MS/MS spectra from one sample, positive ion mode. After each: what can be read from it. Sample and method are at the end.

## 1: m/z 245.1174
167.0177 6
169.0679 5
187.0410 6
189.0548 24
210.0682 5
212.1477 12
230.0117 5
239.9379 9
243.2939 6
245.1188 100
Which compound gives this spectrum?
Ion formula probably C15H17O3+. It comes off at 8.6 min.

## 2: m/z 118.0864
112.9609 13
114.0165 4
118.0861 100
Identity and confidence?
Composition C5H12NO2+; not identified further. A better scan would help confirm this. It comes off at 8.5 min.

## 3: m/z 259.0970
189.0545 2 C11H9O3+ (C4H6O lost)
205.0477 6 C11H9O4+ (C4H6 lost)
213.0539 4 C13H9O3+ (C2H6O lost)
217.0532 3
217.0862 3 C13H13O3+ (C2H2O lost)
229.0486 11 C13H9O4+ (C2H6 lost)
230.0528 4
244.0736 4
252.9456 4
259.0969 100 precursor
Which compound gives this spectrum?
Likely formula C15H14O4 ([M+H]+, ion C15H15O4+). It comes off at 8.7 min.
Ranked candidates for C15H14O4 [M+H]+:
- 0.24 Xanthoxyletin, COc1c2c(cc3oc(=O)ccc13)OC(C)(C)C=C2
- 0.07 5-Methoxyseselin, COc1cc2c(c3oc(=O)ccc13)C=CC(C)(C)O2
- 0.69 none of these

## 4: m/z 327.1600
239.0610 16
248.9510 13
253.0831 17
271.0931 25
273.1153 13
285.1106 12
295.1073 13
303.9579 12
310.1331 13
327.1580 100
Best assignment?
Composition C20H23O4+; not identified further. A better scan would help confirm this. Much of the strong signal is not assigned to this ion. It comes off at 8.5 min.

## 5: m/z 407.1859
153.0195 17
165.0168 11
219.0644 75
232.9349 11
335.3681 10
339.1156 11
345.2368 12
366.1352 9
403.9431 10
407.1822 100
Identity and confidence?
Ion formula probably C25H27O5+. It comes off at 8.5 min.

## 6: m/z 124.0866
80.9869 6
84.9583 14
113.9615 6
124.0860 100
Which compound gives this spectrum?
Ion formula probably C6H10N3+. It comes off at 8.7 min.

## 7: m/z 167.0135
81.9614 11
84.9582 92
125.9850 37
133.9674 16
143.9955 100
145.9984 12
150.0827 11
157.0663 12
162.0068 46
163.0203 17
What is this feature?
Probably not a sample metabolite as such: calcium adduct ion, CaC5H7N2O2+. It comes off at 8.8 min.

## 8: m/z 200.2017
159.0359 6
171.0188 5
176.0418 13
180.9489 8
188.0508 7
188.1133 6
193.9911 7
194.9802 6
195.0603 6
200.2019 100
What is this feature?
Ion formula probably C12H26NO+. A better scan would help confirm this. It comes off at 8.3 min.

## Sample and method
Organism or sample type: Citrus sinensis
Instrument: maXis 4G
Preparation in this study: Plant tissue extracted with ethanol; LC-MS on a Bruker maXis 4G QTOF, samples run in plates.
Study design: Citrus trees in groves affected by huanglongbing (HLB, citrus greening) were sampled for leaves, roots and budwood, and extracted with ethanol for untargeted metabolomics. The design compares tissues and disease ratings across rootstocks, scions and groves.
Health: Sick
Material: Budwood
Genotype: rootstock: Sour Orange
Strain: Parson Brown
Hlb disease rating: 3.5
Data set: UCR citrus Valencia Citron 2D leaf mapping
